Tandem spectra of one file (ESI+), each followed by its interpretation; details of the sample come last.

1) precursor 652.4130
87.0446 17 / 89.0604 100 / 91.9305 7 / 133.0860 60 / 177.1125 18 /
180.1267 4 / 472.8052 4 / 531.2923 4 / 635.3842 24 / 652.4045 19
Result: Likely HO-PEG14-OH, OCCOCCOCCOCCOCCOCCOCCOCCOCCOCCOCCOCCOCCOCCO (C28H58O15, [M+NH4]+). Class: Organooxygen compounds. Confidence 0.83. Elutes at 1.6 min.
Peak formulas, by exact mass: 87.0446: C4H7O2+ | 89.0604: C4H9O2+ (piece *CCOCCO) | 133.0860: C6H13O3+ (piece *CCOCCOCCO) | 177.1125: C8H17O4+ (piece *CCOCCOCCOCCO) | 635.3842: C28H59O15+ loss of NH3
Possible structures for C28H58O15 [M+NH4]+ (probability): HO-PEG14-OH, OCCOCCOCCOCCOCCOCCOCCOCCOCCOCCOCCOCCOCCOCCO (0.83) | other (0.17)

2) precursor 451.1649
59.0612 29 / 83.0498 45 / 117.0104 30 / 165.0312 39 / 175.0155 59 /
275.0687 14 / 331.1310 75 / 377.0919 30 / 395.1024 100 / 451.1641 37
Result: Best ion formula, uncertain: C19H33O8P2+. Confidence 0.61. Elutes at 1.8 min.
Peak formulas, by exact mass: 83.0498: C5H7O+ | 165.0312: C5H10O4P+ | 175.0155: C6H8O4P+ | 377.0919: C15H23O7P2+ loss of C4H10O | 395.1024: C15H25O8P2+ loss of C4H8 | 451.1641: C19H33O8P2+ precursor

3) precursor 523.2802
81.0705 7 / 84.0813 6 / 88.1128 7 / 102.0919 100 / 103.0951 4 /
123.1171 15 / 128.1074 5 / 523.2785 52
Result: By mass alone: 88.1128 C5H14N+, 84.0813 C5H10N+, 81.0705 C6H9+. No formula scored well. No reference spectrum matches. Elutes at 1.7 min.

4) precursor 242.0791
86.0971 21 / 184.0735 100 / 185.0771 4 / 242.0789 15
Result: By mass alone: 86.0971 C5H12N+. Formula candidates: C7H17NO6P+ 0.37. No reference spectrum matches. Elutes at 1.6 min.

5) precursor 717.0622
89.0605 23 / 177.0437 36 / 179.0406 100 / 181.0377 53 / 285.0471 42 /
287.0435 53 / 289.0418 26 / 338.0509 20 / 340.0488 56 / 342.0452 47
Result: By mass alone: 89.0605 C4H9O2+. No formula scored well. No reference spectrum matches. Elutes at 1.6 min.

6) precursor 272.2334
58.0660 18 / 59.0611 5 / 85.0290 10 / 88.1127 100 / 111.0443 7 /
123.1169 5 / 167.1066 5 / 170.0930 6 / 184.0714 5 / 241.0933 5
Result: By mass alone: 88.1127 C5H14N+, 85.0290 C4H5O2+, 59.0611 C2H7N2+, 58.0660 C3H8N+. Formula candidates: C14H30N3O2+ 0.22. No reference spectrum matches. Elutes at 1.7 min.

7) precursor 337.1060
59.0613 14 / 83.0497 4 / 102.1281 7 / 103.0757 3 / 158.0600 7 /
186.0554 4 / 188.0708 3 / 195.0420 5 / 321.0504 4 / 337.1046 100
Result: By mass alone: 102.1281 C6H16N+, 59.0613 C2H7N2+. Formula candidates: C12H21N2O7S+ 0.16. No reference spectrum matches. Elutes at 1.7 min.

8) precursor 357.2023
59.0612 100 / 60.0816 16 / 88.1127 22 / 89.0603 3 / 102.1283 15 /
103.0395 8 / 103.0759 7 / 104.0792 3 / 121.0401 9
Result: By mass alone: 103.0395 C4H7O3+, 102.1283 C6H16N+, 88.1127 C5H14N+, 60.0816 C3H10N+, 59.0612 C2H7N2+. Formula candidates: C17H29N2O6+ 0.28. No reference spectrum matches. Elutes at 1.8 min.

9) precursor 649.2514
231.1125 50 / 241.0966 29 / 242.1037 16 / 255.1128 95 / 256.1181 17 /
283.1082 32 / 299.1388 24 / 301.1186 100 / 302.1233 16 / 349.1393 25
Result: Best ion formula, uncertain: C33H37N4O10+. Confidence 0.59. Elutes at 1.8 min.
Peak formulas, by exact mass: 231.1125: C13H15N2O2+ | 241.0966: C14H13N2O2+ | 242.1037: C11H16NO5+ | 255.1128: C15H15N2O2+ | 283.1082: C16H15N2O3+ | 301.1186: C16H17N2O4+

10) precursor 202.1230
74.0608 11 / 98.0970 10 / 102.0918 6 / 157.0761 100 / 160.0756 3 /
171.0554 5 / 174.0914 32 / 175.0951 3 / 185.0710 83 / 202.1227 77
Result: Ion formula C13H16NO+; adduct and structure open. A better scan would help confirm this. Some main peaks are unassigned, so the spectrum may be mixed. Elutes at 1.8 min.

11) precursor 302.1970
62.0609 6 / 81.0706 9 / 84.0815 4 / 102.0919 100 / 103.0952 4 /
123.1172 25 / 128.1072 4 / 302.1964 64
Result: Tentatively CC1(C)CC(OC(=O)CCC(=O)O)CC(C)(C)N1CCO (C15H27NO5, [M+H]+). Confidence 0.66. Elutes at 1.7 min.
Peak formulas, by exact mass: 62.0609: C2H8NO+ | 81.0706: C6H9+ | 84.0815: C5H10N+ | 102.0919: C5H12NO+ | 123.1172: C9H15+ | 302.1964: C15H28NO5+ precursor
Possible structures for C15H27NO5 [M+H]+ (probability): CC1(C)CC(OC(=O)CCC(=O)O)CC(C)(C)N1CCO (0.66) | CC1(C)CC(O)CC(C)(C)N1CCOC(=O)CCC(=O)O (0.05) | CCON1C(C)(C)CC(OC(=O)CCC(=O)O)CC1(C)C (0.04) | CC(O)N1C(C)(C)CC(OC(=O)CCC(=O)O)CC1(C)C (0.03) | other (0.22)

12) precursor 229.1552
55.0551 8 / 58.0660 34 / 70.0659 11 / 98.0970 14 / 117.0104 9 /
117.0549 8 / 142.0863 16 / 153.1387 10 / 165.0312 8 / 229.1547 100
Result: Best ion formula, uncertain: C11H21N2O3+. Confidence 0.70. Elutes at 1.7 min.
Peak formulas, by exact mass: 55.0551: C4H7+ | 58.0660: C3H8N+ | 70.0659: C4H8N+ | 98.0970: C6H12N+ | 117.0549: C5H9O3+ | 142.0863: C7H12NO2+ loss of C4H9NO | 153.1387: C9H17N2+ loss of C2H4O3 | 229.1547: C11H21N2O3+ precursor

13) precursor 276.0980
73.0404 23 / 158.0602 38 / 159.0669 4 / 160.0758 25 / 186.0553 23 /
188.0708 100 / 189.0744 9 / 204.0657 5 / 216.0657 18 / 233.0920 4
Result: C13H14N3O4+; most likely C13H13N3O4 as [M+H]+. No structure assigned. Confidence 0.78. Elutes at 1.7 min.
Peak formulas, by exact mass: 73.0404: C2H5N2O+ | 158.0602: C10H8NO+ | 159.0669: C7H11O4+ | 160.0758: C10H10NO+ | 186.0553: C11H8NO2+ loss of C2H6N2O2 | 188.0708: C11H10NO2+ loss of C2H4N2O2 | 204.0657: C11H10NO3+ loss of C2H4N2O | 216.0657: C12H10NO3+ loss of CH4N2O | 233.0920: C12H13N2O3+ loss of HNCO

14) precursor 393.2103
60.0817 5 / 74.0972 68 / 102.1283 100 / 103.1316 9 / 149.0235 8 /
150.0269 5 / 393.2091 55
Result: Ion formula C16H34NaO9+; adduct and structure open. Another ion of the same compound would help confirm this. Some main peaks are unassigned, so the spectrum may be mixed. Elutes at 1.7 min.

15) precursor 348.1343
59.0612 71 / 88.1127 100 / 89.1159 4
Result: By mass alone: 88.1127 C5H14N+, 59.0612 C2H7N2+. Formula candidates: C20H18N3O3+ 0.50. If right, neutral C20H17N3O3, [M+H]+. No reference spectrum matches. Elutes at 1.7 min.

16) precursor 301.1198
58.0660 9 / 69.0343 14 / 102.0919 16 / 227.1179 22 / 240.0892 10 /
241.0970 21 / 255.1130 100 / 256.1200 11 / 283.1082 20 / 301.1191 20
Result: Best ion formula, uncertain: C16H17N2O4+. Confidence 0.80. Elutes at 1.7 min.
Peak formulas, by exact mass: 58.0660: C3H8N+ | 69.0343: C4H5O+ | 227.1179: C14H15N2O+ loss of C2H2O3 | 241.0970: C14H13N2O2+ loss of C2H4O2 | 255.1130: C15H15N2O2+ loss of CH2O2 | 283.1082: C16H15N2O3+ loss of H2O | 301.1191: C16H17N2O4+ precursor

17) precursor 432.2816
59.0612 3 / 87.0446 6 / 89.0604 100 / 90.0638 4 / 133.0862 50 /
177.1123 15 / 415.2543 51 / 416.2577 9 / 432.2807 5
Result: Likely Nonaethylene glycol, OCCOCCOCCOCCOCCOCCOCCOCCOCCO (C18H38O10, [M+NH4]+). Class: Organooxygen compounds. Confidence 0.87. Elutes at 1.6 min.
Peak formulas, by exact mass: 87.0446: C4H7O2+ | 89.0604: C4H9O2+ (piece *CCOCCO) | 133.0862: C6H13O3+ (piece *CCOCCOCCO) | 177.1123: C8H17O4+ (piece *CCOCCOCCOCCO) | 415.2543: C18H39O10+ loss of NH3 | 432.2807: C18H42NO10+ precursor
Possible structures for C18H38O10 [M+NH4]+ (probability): Nonaethylene glycol, OCCOCCOCCOCCOCCOCCOCCOCCOCCO (0.87) | other (0.13)

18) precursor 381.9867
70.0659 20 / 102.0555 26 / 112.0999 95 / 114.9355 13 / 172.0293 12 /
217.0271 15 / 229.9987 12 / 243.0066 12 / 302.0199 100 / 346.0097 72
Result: Likely iron adduct ion: FeC13H12NO9+. Confidence 0.62. Elutes at 1.6 min.

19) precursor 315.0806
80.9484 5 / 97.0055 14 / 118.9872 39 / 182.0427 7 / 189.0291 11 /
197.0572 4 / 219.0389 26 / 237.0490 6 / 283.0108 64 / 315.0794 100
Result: Best ion formula, uncertain: C10H16N2NaO8+. A better scan would help confirm this. Confidence 0.86. Elutes at 1.6 min.
Peak formulas, by exact mass: 118.9872: C3N2NaO2+ | 182.0427: C6H9NNaO4+ | 197.0572: C8H9N2O4+ | 237.0490: C8H10N2NaO5+ loss of C2H6O3 | 315.0794: C10H16N2NaO8+ precursor

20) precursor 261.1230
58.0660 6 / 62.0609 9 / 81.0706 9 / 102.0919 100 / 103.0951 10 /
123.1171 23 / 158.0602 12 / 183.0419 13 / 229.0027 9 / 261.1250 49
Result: Best ion formula, uncertain: C14H17N2O3+. A better scan would help confirm this. Confidence 0.79. Elutes at 1.7 min.
Peak formulas, by exact mass: 58.0660: C3H8N+ | 62.0609: C2H8NO+ | 81.0706: C6H9+ | 102.0919: C5H12NO+ | 158.0602: C10H8NO+ | 261.1250: C14H17N2O3+ precursor

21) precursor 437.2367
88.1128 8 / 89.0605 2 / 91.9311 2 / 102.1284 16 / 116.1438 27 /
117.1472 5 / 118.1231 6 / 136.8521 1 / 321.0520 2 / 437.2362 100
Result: Ion formula C18H38NaO10+; adduct and structure open. Another ion of the same compound would help confirm this. Elutes at 1.7 min.

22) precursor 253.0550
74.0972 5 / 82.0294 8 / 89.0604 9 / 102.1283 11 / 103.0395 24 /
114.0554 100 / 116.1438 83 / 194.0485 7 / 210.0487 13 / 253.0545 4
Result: C7H10N4NaO5+; most likely C7H10N4O5 as [M+Na]+. No structure assigned. Another ion of the same compound would help confirm this. Confidence 0.70. Elutes at 1.7 min.
Peak formulas, by exact mass: 82.0294: C4H4NO+ | 89.0604: C4H9O2+ | 103.0395: C4H7O3+ | 114.0554: C5H8NO2+ | 210.0487: C6H9N3NaO4+ loss of HNCO | 253.0545: C7H10N4NaO5+ precursor

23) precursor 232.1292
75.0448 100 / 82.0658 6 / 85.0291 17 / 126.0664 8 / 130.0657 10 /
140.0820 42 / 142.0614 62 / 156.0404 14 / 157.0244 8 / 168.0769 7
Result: Best ion formula, uncertain: C9H18N3O4+. Confidence 0.53. Elutes at 1.7 min.
Peak formulas, by exact mass: 75.0448: C3H7O2+ | 82.0658: C5H8N+ | 85.0291: C4H5O2+ | 126.0664: C5H8N3O+ | 140.0820: C6H10N3O+ loss of C3H8O3 | 142.0614: C5H8N3O2+ loss of C4H10O2 | 168.0769: C7H10N3O2+ loss of C2H8O2

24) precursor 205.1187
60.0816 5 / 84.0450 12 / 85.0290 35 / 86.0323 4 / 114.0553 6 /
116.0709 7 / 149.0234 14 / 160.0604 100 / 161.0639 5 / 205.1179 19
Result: Mass differences fit C2H7N to 160.0604. By mass alone: 116.0709 C5H10NO2+, 85.0290 C4H5O2+, 84.0450 C4H6NO+. No formula scored well. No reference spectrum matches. Elutes at 1.6 min.

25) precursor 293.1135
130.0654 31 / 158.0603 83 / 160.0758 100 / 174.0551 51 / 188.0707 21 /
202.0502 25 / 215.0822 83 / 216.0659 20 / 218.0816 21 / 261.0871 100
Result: Likely calcium adduct ion: CaC11H22N2O3Na+. Confidence 0.67. Elutes at 1.8 min.

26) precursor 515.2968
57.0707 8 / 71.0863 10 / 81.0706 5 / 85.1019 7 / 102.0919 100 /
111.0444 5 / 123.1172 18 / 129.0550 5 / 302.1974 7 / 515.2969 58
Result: By mass alone: 85.1019 C6H13+, 81.0706 C6H9+, 71.0863 C5H11+, 57.0707 C4H9+. No formula scored well. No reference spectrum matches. Elutes at 1.7 min.

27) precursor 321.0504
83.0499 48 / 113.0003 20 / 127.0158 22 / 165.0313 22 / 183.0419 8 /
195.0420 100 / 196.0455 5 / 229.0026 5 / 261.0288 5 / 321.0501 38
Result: Formula candidates: C10H14N2O8P+ 0.09. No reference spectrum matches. Elutes at 1.6 min.

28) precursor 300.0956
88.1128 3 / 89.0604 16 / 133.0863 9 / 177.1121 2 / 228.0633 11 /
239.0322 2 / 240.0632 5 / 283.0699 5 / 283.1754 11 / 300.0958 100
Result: Best ion formula, uncertain: C13H15N3NaO4+. Confidence 0.57. Elutes at 1.7 min.
Peak formulas, by exact mass: 89.0604: C4H9O2+ | 228.0633: C11H11NNaO3+ loss of C2H4N2O | 239.0322: C12H8NaO4+ loss of CH7N3 | 240.0632: C12H11NNaO3+ loss of CH4N2O | 283.0699: C13H12N2NaO4+ loss of NH3 | 300.0958: C13H15N3NaO4+ precursor

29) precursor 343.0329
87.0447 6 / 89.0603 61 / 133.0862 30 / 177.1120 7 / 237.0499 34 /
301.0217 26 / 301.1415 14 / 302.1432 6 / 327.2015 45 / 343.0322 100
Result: Mass differences fit C2H2O to 301.0217. By mass alone: 89.0603 C4H9O2+, 87.0447 C4H7O2+. No formula scored well. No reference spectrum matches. Elutes at 1.7 min.

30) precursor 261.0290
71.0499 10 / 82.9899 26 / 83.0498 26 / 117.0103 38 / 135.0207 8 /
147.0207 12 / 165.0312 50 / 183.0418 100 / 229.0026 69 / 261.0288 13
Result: Likely calcium adduct ion: CaC8H13O7+. Confidence 0.67. Elutes at 1.6 min.

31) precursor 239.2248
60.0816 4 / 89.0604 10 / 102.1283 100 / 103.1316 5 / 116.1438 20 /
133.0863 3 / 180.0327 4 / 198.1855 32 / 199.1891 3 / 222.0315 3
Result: By mass alone: 116.1438 C7H18N+, 102.1283 C6H16N+. No formula scored well. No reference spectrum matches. Elutes at 1.7 min.

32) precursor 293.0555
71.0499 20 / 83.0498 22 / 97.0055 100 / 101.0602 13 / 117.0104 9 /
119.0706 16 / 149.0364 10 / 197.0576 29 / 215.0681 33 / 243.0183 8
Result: C7H19O8P2+; most likely C7H18O8P2 as [M+H]+. No structure assigned. Class: Organic phosphonic acids and derivatives. A better scan would help confirm this. Confidence 0.89. Elutes at 1.6 min.
Peak formulas, by exact mass: 71.0499: C4H7O+ | 83.0498: C5H7O+ | 97.0055: CH6O3P+ | 101.0602: C5H9O2+ | 119.0706: C5H11O3+ | 149.0364: C5H10O3P+ | 197.0576: C6H14O5P+ loss of CH5O3P | 243.0183: C6H13O6P2+ loss of CH6O2
Possible structures for C7H18O8P2 [M+H]+ (probability): CP(=O)(O)OCC(CO)(CO)COP(C)(=O)O (0.37) | other (0.63)

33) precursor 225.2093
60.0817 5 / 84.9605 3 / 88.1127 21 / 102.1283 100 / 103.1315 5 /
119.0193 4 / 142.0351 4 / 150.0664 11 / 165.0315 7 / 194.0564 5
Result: By mass alone: 102.1283 C6H16N+, 88.1127 C5H14N+, 60.0817 C3H10N+. No formula scored well. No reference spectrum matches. Elutes at 1.7 min.

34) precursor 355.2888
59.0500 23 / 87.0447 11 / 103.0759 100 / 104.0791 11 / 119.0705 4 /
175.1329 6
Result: C17H40NO6+; most likely C17H36O6 as [M+NH4]+. No structure assigned. The selected precursor is its M+1 isotope peak. Confidence 0.74. Elutes at 1.6 min.

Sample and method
Organism or sample type: Homo sapiens
Instrument: Q-Exactive
Preparation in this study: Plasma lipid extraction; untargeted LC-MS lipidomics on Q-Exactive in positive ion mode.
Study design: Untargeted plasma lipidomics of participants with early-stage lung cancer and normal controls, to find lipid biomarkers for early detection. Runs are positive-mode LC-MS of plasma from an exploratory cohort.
Method: positive mode LC-MS, Q-Exactive
Clinical group: normal control
Material: plasma
Project: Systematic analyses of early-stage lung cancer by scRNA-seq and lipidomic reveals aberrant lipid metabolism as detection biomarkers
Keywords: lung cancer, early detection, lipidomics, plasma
